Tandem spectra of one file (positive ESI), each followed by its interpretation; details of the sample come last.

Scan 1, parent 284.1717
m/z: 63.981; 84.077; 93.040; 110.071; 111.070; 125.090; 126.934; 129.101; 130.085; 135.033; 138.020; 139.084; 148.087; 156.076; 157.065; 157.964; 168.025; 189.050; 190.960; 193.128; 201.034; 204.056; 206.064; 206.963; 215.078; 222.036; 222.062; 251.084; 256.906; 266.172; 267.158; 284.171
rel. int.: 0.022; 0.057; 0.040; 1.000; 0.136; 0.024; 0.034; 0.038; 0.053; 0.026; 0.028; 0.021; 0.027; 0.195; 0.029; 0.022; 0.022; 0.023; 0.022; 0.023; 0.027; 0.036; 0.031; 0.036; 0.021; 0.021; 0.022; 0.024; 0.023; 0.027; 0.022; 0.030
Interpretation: Best ion formula, uncertain: C12H22N5O3+. Likely class: Carboxylic acids and derivatives. Elutes at 0.2 min.
Candidates for C12H21N5O3 [M+H]+, with the chance of each: Histidinyl-Lysine, NCCCCC(NC(=O)C(N)Cc1c[nH]cn1)C(=O)O, p=0.07; lysylhistidine, NCCCCC(N)C(=O)NC(Cc1cnc[nH]1)C(=O)O, p=0.03; none of these, p=0.90
Assigned peaks: m/z 110.071 C5H8N3+ (loss of C7H14N2O3); m/z 130.085 C6H12NO2+ (loss of C6H10N4O); m/z 156.076 C6H10N3O2+ (loss of C6H12N2O); m/z 284.171 C12H22N5O3+ (precursor)

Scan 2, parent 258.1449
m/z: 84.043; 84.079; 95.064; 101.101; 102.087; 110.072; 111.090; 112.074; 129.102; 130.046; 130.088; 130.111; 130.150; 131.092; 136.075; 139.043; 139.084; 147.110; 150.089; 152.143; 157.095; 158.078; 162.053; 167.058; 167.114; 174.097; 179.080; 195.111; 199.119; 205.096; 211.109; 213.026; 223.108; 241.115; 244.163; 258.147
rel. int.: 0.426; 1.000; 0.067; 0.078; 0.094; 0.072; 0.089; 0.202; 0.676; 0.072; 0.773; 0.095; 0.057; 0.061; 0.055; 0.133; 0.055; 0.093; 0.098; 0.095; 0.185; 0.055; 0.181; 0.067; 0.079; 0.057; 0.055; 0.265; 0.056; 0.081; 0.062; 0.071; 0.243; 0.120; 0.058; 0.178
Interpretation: Best ion formula, uncertain: C11H20N3O4+. Likely class: Carboxylic acids and derivatives. Elutes at 0.3 min.
Assigned peaks: m/z 84.043 C4H6NO+ (loss of C7H14N2O3); m/z 84.079 C5H10N+ (loss of C6H10N2O4); m/z 111.090 C6H11N2+ (loss of C5H9NO4); m/z 112.074 C6H10NO+ (loss of C5H10N2O3); m/z 129.102 C6H13N2O+ (loss of C5H7NO3); m/z 136.075 C8H10NO+ (loss of C3H10N2O3); m/z 139.084 C7H11N2O+ (loss of C4H9NO3); m/z 150.089 C9H12NO+ (loss of C2H8N2O3); m/z 152.143 C10H18N+ (loss of CH2N2O4); m/z 162.053 C9H8NO2+ (loss of C2H12N2O2); m/z 179.080 C9H11N2O2+ (loss of C2H9NO2); m/z 195.111 C10H15N2O2+ (loss of CH5NO2); m/z 205.096 C11H13N2O2+ (loss of 2 H2O + NH3); m/z 241.115 C11H17N2O4+ (loss of NH3)

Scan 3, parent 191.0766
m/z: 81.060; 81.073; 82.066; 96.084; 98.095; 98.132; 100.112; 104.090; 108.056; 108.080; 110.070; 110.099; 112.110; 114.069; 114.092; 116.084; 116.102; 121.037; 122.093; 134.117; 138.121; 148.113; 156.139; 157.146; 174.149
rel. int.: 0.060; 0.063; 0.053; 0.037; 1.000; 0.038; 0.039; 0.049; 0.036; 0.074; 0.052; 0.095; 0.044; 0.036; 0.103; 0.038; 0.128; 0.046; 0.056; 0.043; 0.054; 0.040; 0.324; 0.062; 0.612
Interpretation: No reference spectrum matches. No confident formula. Fragments with one fitting formula: 98.095 C6H12N+. Elutes at 0.3 min.

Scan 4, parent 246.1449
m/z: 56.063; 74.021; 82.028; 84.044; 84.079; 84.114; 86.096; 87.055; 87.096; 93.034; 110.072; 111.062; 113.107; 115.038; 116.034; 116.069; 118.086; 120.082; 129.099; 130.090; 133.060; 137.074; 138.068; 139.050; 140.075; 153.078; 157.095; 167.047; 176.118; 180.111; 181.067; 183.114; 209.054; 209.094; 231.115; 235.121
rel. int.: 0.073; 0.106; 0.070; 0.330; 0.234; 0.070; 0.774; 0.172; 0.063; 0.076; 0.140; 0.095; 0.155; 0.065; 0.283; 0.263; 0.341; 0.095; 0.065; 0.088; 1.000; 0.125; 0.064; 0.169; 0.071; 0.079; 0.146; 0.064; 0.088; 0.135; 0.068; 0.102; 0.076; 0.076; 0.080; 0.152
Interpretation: Likely formula C10H19N3O4 ([M+H]+, ion C10H20N3O4+). A better scan would help confirm this. Elutes at 0.3 min.
Candidates for C10H19N3O4 [M+H]+, with the chance of each: Ile-Asn, CCC(C)C(N)C(=O)NC(CC(N)=O)C(=O)O, p=0.14; leucylasparagine, CC(C)CC(N)C(=O)NC(CC(N)=O)C(=O)O, p=0.07; none of these, p=0.79
Assigned peaks: m/z 82.028 C4H4NO+ (loss of C6H16N2O3); m/z 84.044 C4H6NO+ (loss of C6H14N2O3); m/z 84.079 C5H10N+ (loss of C5H10N2O4); m/z 86.096 C5H12N+ (loss of C5H8N2O4); m/z 87.055 C3H7N2O+ (loss of C7H13NO3); m/z 93.034 C6H5O+ (loss of C4H15N3O3); m/z 113.107 C6H13N2+ (loss of C4H7NO4); m/z 115.038 C5H7O3+ (loss of C5H13N3O); m/z 116.034 C4H6NO3+ (loss of C6H14N2O); m/z 116.069 C5H10NO2+ (loss of C5H10N2O2); m/z 118.086 C5H12NO2+ (loss of C5H8N2O2); m/z 133.060 C4H9N2O3+ (loss of C6H11NO); m/z 157.095 C7H13N2O2+ (loss of C3H7NO2); m/z 180.111 C9H14N3O+ (loss of CH6O3)

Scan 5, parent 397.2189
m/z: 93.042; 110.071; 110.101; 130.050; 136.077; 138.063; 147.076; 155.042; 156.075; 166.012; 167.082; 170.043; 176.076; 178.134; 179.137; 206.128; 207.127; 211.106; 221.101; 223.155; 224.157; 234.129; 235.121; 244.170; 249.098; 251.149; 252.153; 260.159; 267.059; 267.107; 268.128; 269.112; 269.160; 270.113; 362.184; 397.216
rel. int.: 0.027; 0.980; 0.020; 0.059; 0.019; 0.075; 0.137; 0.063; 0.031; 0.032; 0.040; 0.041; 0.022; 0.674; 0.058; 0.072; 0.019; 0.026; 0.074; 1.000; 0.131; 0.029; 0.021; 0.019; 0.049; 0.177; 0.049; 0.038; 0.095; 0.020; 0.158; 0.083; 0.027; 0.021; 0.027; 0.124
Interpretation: Tentatively CC(C)CC(NC(=O)C(N)Cc1cnc[nH]1)C(=O)NC(CCC(N)=O)C(=O)O or a related isomer (C17H28N6O5, [M+H]+). Elutes at 0.3 min.
Assigned peaks: m/z 110.071 C5H8N3+; m/z 130.050 C5H8NO3+; m/z 147.076 C5H11N2O3+; m/z 167.082 C8H11N2O2+; m/z 178.134 C10H16N3+; m/z 206.128 C11H16N3O+ (loss of C6H13N3O4); m/z 221.101 C10H13N4O2+ (loss of C7H16N2O3); m/z 223.155 C11H19N4O+ (loss of C6H10N2O4); m/z 249.098 C11H13N4O3+ (loss of C6H16N2O2); m/z 251.149 C12H19N4O2+ (loss of C5H10N2O3); m/z 268.128 C12H18N3O4+ (loss of C5H11N3O); m/z 269.112 C12H17N2O5+ (loss of C5H12N4); m/z 397.216 C17H29N6O5+ (precursor)

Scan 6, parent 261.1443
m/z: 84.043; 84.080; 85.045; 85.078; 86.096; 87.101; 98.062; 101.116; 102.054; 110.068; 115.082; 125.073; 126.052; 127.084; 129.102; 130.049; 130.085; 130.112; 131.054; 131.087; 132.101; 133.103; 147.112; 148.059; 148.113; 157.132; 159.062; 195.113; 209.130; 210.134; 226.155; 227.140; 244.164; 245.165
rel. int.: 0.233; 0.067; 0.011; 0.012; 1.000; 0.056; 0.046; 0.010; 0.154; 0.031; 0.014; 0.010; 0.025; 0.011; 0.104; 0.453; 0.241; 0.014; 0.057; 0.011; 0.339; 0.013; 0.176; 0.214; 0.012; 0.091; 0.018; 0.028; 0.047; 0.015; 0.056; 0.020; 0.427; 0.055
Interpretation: Likely formula C11H20N2O5 ([M+H]+, ion C11H21N2O5+). Elutes at 0.4 min.
Candidates for C11H20N2O5 [M+H]+, with the chance of each: Leu-Glu, CC(C)CC(N)C(=O)NC(CCC(=O)O)C(=O)O, p=0.07; Isoleucylglutamate, CCC(C)C(N)C(=O)NC(CCC(=O)O)C(=O)O, p=0.04; none of these, p=0.89
Assigned peaks: m/z 84.043 C4H6NO+ (loss of C7H15NO4); m/z 84.080 C5H10N+ (loss of C6H11NO5); m/z 86.096 C5H12N+ (loss of C6H9NO5); m/z 102.054 C4H8NO2+ (loss of C7H13NO3); m/z 129.102 C6H13N2O+ (loss of C5H8O4); m/z 130.049 C5H8NO3+ (loss of C6H13NO2); m/z 130.085 C6H12NO2+ (loss of C5H9NO3); m/z 132.101 C6H14NO2+ (loss of C5H7NO3); m/z 147.112 C6H15N2O2+ (loss of C5H6O3); m/z 148.059 C5H10NO4+ (loss of C6H11NO); m/z 157.132 C8H17N2O+ (loss of C3H4O4)

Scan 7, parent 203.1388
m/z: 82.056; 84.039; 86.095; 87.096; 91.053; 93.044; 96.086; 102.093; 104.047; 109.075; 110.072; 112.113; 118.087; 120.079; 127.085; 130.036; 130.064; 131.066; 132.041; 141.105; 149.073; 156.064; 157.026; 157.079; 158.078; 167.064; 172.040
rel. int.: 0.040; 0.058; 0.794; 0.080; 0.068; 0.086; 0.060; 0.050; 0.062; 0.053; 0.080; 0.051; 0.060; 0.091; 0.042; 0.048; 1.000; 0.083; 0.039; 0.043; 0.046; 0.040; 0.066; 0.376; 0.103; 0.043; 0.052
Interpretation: Best ion formula, uncertain: C9H19N2O3+. A better scan would help confirm this. Much of the strong signal is not assigned to this ion. Elutes at 0.4 min.

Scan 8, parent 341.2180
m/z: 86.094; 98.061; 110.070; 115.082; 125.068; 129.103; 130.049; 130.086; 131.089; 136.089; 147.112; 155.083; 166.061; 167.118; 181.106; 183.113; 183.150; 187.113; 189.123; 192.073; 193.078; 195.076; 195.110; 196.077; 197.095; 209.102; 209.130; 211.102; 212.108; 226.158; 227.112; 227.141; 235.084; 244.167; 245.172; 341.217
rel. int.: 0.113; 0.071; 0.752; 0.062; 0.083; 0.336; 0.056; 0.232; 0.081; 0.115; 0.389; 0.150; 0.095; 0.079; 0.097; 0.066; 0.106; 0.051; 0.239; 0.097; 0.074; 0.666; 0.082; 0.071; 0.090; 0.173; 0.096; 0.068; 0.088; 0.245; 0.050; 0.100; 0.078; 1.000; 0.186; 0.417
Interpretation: Likely prolylprolyllysine, NCCCCC(NC(=O)C1CCCN1C(=O)C1CCCN1)C(=O)O or a close isomer (C16H28N4O4, [M+H]+). Elutes at 0.4 min.
Candidates for C16H28N4O4 [M+H]+, with the chance of each: prolylprolyllysine, NCCCCC(NC(=O)C1CCCN1C(=O)C1CCCN1)C(=O)O, p=0.25; none of these, p=0.75
Assigned peaks: m/z 110.070 C5H8N3+; m/z 130.049 C5H8NO3+; m/z 130.086 C6H12NO2+; m/z 147.112 C6H15N2O2+ (loss of C10H14N2O2); m/z 166.061 C7H8N3O2+ (loss of C9H21NO2); m/z 167.118 C9H15N2O+ (loss of C7H14N2O3); m/z 181.106 C8H13N4O+ (loss of C8H16O3); m/z 183.113 C9H15N2O2+ (loss of C7H14N2O2); m/z 189.123 C8H17N2O3+ (loss of C8H12N2O); m/z 195.076 C9H11N2O3+ (loss of C7H18N2O); m/z 195.110 C10H15N2O2+ (loss of C6H14N2O2); m/z 197.095 C14H13O+ (loss of C2H16N4O3); m/z 209.102 C9H13N4O2+ (loss of C7H16O2); m/z 227.112 C9H15N4O3+ (loss of C7H14O); m/z 341.217 C16H29N4O4+ (precursor)

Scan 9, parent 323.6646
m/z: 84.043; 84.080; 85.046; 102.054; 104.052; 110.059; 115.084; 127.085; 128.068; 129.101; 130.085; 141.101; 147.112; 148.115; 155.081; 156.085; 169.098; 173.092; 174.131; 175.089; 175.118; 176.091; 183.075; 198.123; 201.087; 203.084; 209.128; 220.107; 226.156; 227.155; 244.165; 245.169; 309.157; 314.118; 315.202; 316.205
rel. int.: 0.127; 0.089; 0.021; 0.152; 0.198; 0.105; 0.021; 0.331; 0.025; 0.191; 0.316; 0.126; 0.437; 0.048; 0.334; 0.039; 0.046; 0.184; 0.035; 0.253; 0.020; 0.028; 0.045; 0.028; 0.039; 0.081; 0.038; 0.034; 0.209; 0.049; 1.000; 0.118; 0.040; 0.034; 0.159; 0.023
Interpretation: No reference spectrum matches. No confident formula. Fragments with one fitting formula: 102.054 C4H8NO2+, 84.080 C5H10N+. Elutes at 0.5 min.

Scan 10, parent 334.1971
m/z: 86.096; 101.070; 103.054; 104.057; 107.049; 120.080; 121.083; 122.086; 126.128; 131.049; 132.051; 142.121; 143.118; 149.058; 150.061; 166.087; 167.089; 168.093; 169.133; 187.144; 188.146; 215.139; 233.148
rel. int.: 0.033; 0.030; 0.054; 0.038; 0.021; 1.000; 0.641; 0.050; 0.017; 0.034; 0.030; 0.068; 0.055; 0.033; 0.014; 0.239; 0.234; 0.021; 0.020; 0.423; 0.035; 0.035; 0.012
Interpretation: Likely formula C14H27N3O6 ([M+H]+, ion C14H28N3O6+). A better scan would help confirm this. Elutes at 0.5 min.
Assigned peaks: m/z 103.054 C8H7+; m/z 120.080 C8H10N+; m/z 142.121 C8H16NO+ (loss of C6H12N2O5); m/z 187.144 C9H19N2O2+ (loss of C5H9NO4)

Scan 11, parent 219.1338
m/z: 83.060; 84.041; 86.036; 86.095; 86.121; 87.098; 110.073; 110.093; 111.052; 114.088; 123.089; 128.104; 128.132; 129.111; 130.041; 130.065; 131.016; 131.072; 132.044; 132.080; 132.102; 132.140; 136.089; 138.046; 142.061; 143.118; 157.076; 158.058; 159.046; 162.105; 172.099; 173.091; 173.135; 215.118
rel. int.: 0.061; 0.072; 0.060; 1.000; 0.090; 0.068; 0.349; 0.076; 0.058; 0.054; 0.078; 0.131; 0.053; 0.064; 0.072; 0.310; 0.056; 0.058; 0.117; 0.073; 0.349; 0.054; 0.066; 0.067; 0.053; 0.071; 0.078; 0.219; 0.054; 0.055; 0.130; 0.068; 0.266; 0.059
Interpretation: Best ion formula, uncertain: C9H19N2O4+. May be an in-source fragment. Elutes at 0.5 min.
Assigned peaks: m/z 83.060 C4H7N2+ (loss of C5H12O4); m/z 86.095 C5H12N+ (loss of C4H7NO4); m/z 130.065 C9H8N+ (loss of H11NO4); m/z 132.102 C6H14NO2+ (loss of C3H5NO2); m/z 143.118 C7H15N2O+ (loss of C2H4O3); m/z 173.091 C7H13N2O3+ (loss of C2H6O)

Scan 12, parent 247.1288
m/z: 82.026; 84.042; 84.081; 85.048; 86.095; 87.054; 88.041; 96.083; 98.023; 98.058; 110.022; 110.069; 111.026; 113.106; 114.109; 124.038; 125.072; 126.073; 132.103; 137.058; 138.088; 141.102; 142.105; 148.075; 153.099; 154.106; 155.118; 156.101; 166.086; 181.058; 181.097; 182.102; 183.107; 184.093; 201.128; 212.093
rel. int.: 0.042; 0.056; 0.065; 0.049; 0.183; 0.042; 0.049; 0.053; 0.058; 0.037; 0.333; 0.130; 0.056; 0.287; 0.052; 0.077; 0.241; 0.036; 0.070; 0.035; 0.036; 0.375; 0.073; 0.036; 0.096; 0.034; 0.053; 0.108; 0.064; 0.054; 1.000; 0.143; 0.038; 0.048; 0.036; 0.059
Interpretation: Tentatively aspartylleucine, CC(C)CC(NC(=O)C(N)CC(=O)O)C(=O)O or a related isomer (C10H18N2O5, [M+H]+). Elutes at 0.6 min.
Assigned peaks: m/z 84.081 C5H10N+ (loss of C5H9NO5); m/z 86.095 C5H12N+ (loss of C5H7NO5); m/z 87.054 C3H7N2O+ (loss of C7H12O4); m/z 98.023 C4H4NO2+ (loss of C6H15NO3); m/z 110.022 C5H4NO2+ (loss of C5H15NO3); m/z 113.106 C6H13N2+ (loss of C4H6O5); m/z 124.038 C6H6NO2+ (loss of C4H13NO3); m/z 141.102 C7H13N2O+ (loss of C3H6O4); m/z 155.118 C8H15N2O+ (loss of C2H4O4); m/z 156.101 C8H14NO2+ (loss of C2H5NO3); m/z 166.086 C9H12NO2+ (loss of CH7NO3); m/z 181.097 C9H13N2O2+ (loss of CH6O3)

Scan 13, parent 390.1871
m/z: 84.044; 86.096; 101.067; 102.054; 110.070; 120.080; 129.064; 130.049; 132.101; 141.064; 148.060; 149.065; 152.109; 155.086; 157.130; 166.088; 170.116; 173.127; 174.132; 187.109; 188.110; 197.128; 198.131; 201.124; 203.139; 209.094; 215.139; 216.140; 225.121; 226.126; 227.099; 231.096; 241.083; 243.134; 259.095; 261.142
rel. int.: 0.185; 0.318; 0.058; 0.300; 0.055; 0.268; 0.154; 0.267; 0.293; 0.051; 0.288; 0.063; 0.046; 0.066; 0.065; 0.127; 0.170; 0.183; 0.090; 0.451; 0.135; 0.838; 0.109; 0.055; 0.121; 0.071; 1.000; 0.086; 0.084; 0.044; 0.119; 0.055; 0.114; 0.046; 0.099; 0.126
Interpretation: Tentatively Glu-Leu-Glu, CC(C)CC(NC(=O)C(N)CCC(=O)O)C(=O)NC(CCC(=O)O)C(=O)O or a related isomer (C16H27N3O8, [M+H]+). Elutes at 0.6 min.
Candidates for C16H27N3O8 [M+H]+, with the chance of each: Glu-Leu-Glu, CC(C)CC(NC(=O)C(N)CCC(=O)O)C(=O)NC(CCC(=O)O)C(=O)O, p=0.14; none of these, p=0.86
Assigned peaks: m/z 84.044 C4H6NO+; m/z 86.096 C5H12N+; m/z 102.054 C4H8NO2+; m/z 110.070 C5H8N3+; m/z 120.080 C8H10N+; m/z 129.064 C5H9N2O2+; m/z 130.049 C5H8NO3+; m/z 132.101 C6H14NO2+; m/z 141.064 C6H9N2O2+; m/z 148.060 C5H10NO4+; m/z 155.086 C12H11+; m/z 170.116 C9H16NO2+; m/z 173.127 C8H17N2O2+; m/z 197.128 C10H17N2O2+ (loss of C6H11NO6); m/z 201.124 C9H17N2O3+ (loss of C7H11NO5); m/z 203.139 C9H19N2O3+ (loss of C7H9NO5); m/z 209.094 C15H13O+ (loss of CH15N3O7); m/z 215.139 C10H19N2O3+ (loss of C6H9NO5); m/z 225.121 C11H17N2O3+ (loss of C5H11NO5); m/z 226.126 C8H20NO6+ (loss of C8H8N2O2); m/z 227.099 C10H15N2O4+ (loss of C6H13NO4); m/z 231.096 C9H15N2O5+ (loss of C7H13NO3); m/z 259.095 C15H15O4+ (loss of CH13N3O4); m/z 261.142 C11H21N2O5+ (loss of C5H7NO3)

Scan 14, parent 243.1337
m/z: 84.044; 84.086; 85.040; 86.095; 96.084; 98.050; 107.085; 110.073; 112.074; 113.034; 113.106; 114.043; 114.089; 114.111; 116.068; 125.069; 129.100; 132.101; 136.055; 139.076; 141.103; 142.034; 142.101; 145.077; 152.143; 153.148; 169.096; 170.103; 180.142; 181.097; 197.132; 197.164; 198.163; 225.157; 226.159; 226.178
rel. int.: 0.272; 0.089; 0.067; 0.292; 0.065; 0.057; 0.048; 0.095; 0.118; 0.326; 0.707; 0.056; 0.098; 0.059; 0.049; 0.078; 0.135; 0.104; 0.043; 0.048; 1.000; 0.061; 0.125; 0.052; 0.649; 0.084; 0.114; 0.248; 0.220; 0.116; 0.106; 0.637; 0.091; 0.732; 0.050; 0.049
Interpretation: Likely formula C11H18N2O4 ([M+H]+, ion C11H19N2O4+). A better scan would help confirm this. Elutes at 0.7 min.
Assigned peaks: m/z 84.044 C4H6NO+ (loss of C7H13NO3); m/z 85.040 C3H5N2O+ (loss of C8H14O3); m/z 86.095 C5H12N+ (loss of C6H7NO4); m/z 107.085 C8H11+ (loss of C3H8N2O4); m/z 112.074 C6H10NO+ (loss of C5H9NO3); m/z 113.034 C4H5N2O2+ (loss of C7H14O2); m/z 113.106 C6H13N2+ (loss of C5H6O4); m/z 125.069 C6H9N2O+ (loss of C5H10O3); m/z 129.100 C6H13N2O+ (loss of C5H6O3); m/z 132.101 C6H14NO2+ (loss of C5H5NO2); m/z 141.103 C7H13N2O+ (loss of C4H6O3); m/z 152.143 C10H18N+ (loss of CHNO4); m/z 169.096 C8H13N2O2+ (loss of C3H6O2); m/z 181.097 C9H13N2O2+ (loss of C2H6O2)

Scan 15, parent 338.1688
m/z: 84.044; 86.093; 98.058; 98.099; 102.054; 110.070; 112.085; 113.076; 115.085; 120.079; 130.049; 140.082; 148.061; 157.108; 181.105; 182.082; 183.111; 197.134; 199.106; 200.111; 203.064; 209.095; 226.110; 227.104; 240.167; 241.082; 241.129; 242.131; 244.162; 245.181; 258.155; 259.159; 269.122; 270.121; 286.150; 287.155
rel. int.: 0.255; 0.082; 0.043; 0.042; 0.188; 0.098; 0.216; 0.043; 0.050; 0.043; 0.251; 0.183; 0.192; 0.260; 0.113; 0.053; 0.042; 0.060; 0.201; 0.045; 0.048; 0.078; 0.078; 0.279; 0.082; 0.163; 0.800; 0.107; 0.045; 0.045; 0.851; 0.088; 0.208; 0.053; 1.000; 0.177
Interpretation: Best ion formula, uncertain: C16H24N3O5+. This spectrum alone may not be enough to confirm it. Elutes at 0.7 min.
Assigned peaks: m/z 84.044 C4H6NO+; m/z 102.054 C4H8NO2+; m/z 110.070 C5H8N3+; m/z 112.085 C5H10N3+; m/z 115.085 C5H11N2O+; m/z 120.079 C8H10N+; m/z 130.049 C5H8NO3+; m/z 140.082 C6H10N3O+ (loss of C10H14O4); m/z 181.105 C7H17O5+ (loss of C9H7N3); m/z 183.111 C9H15N2O2+ (loss of C7H9NO3); m/z 199.106 C9H15N2O3+ (loss of C7H9NO2); m/z 203.064 C7H11N2O5+ (loss of C9H13N); m/z 209.095 C15H13O+ (loss of CH11N3O4); m/z 240.167 C12H22N3O2+ (loss of C4H2O3); m/z 270.121 C15H16N3O2+ (loss of CH8O3)

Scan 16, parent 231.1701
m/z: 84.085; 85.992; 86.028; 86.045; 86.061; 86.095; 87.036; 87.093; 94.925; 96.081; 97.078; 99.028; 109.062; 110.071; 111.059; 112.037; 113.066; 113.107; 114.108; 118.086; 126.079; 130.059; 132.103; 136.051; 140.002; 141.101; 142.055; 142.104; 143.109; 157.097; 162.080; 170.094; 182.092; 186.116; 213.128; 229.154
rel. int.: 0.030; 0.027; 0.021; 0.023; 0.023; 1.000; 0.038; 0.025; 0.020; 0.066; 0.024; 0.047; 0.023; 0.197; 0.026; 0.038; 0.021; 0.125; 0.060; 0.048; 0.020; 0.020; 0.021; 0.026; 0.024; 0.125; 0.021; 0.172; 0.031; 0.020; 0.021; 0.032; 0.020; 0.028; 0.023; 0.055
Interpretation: Likely formula C11H22N2O3 ([M+H]+, ion C11H23N2O3+). Elutes at 0.7 min.
Assigned peaks: m/z 86.095 C5H12N+ (loss of C6H11NO3); m/z 96.081 C6H10N+ (loss of C5H13NO3); m/z 113.107 C6H13N2+ (loss of C5H10O3); m/z 118.086 C5H12NO2+ (loss of C6H11NO); m/z 141.101 C7H13N2O+ (loss of C4H10O2)

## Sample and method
Organism or sample type: Staphylococcus aureus
Instrument: impact
Strain: LAC
Time: 1.5 h
Method: positive polarity, MS2
Medium: CA-MHB
Project: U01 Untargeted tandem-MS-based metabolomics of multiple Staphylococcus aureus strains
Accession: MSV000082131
